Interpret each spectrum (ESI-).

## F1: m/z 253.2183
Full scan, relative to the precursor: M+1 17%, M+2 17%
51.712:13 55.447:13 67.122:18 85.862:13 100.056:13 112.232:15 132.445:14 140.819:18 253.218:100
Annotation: Tentative composition C16H29O2-. A better scan would help confirm this. Some main peaks are unassigned, so the spectrum may be mixed. tR 3.7 min. Collision energy 24.

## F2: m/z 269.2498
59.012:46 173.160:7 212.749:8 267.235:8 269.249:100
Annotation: Composition C17H33O2-; not identified further. A better scan would help confirm this. The spectrum may be mixed. tR 3.6 min. Collision energy 24.
Peak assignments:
- 59.012: C2H3O2-
- 269.249: C17H33O2- (precursor)

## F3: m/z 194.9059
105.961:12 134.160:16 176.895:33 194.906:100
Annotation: Reads as inorganic or metal-containing ion. A better scan would help confirm this. tR 3.5 min. Collision energy 24.

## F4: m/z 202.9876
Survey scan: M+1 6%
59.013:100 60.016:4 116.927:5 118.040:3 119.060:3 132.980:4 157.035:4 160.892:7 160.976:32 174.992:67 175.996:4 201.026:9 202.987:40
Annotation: Mass differences fit CO to 174.992, C2H2O to 160.976. tR 2.9 min. Collision energy 24.

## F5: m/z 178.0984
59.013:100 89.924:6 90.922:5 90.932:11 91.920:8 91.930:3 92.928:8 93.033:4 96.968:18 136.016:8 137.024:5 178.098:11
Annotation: Tentative formulas, best first: C9H12N3O-, score 0.27. The spectrum may be mixed. tR 3.7 min. Collision energy 24.

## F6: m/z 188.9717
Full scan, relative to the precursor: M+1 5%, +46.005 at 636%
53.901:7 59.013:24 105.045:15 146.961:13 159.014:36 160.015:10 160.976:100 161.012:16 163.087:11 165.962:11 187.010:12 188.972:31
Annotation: Mass differences fit CO to 160.976, C2H2O to 146.961. tR 2.9 min. Collision energy 24.

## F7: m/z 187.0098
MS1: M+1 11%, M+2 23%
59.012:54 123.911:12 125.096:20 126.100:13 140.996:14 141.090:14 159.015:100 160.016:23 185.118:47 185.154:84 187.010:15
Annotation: Mass differences fit CO to 159.015. tR 3.5 min. Collision energy 24.

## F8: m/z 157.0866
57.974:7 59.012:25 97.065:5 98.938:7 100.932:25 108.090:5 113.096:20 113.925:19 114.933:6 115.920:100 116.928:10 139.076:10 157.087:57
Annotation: Unknown. The spectrum may be mixed. tR 3.7 min. Collision energy 24.

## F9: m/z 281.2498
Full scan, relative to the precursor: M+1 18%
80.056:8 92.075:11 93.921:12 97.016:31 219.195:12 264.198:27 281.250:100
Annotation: Tentative composition C18H33O2-. A better scan would help confirm this. tR 3.7 min. Collision energy 24.

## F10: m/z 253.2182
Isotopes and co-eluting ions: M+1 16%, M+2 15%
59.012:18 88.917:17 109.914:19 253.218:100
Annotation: Tentative composition C16H29O2-. A better scan would help confirm this. tR 2.9 min. Collision energy 24.

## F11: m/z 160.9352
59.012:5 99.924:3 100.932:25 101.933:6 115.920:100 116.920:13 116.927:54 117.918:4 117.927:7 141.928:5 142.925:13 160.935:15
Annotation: Reads as inorganic or metal-containing ion. tR 3.7 min. Collision energy 24.

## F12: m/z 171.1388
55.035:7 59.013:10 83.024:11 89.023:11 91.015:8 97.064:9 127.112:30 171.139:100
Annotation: Composition C10H19O2-; not identified further. A better scan would help confirm this. The spectrum may be mixed. tR 3.5 min. Collision energy 24.

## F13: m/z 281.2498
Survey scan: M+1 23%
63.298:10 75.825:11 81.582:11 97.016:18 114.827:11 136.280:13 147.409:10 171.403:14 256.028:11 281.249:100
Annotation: Tentative composition C18H33O2-. A better scan would help confirm this. tR 3.0 min. Collision energy 24.

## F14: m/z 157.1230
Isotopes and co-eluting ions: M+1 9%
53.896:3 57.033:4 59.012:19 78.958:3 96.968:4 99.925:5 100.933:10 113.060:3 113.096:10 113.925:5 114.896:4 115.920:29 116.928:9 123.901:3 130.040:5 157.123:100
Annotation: Unknown. tR 2.9 min. Collision energy 24.

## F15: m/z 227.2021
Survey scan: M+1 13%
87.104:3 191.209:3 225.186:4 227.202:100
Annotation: Tentative composition C14H27O2-. tR 3.5 min. Collision energy 24.

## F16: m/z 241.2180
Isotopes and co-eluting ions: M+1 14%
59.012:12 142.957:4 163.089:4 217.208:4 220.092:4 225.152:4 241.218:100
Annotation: Tentative composition C15H29O2-. A better scan would help confirm this. tR 2.9 min. Collision energy 24.

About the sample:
Organism: Homo sapiens
Mass spectrometer: Thermo Q Exactive Orbitrap
Study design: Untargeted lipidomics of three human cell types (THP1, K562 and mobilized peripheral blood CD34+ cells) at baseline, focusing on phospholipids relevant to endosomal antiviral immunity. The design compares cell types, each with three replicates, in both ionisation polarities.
Material: cultured cells
Strain: K562
Genotype: IFITM3 overexpression
Sample: group: K562 Oe-IFITM3; chromatography: Reversed phase; ACQUITY UPLC HSS T3 (150 x 2.1mm,1.8um)
Project: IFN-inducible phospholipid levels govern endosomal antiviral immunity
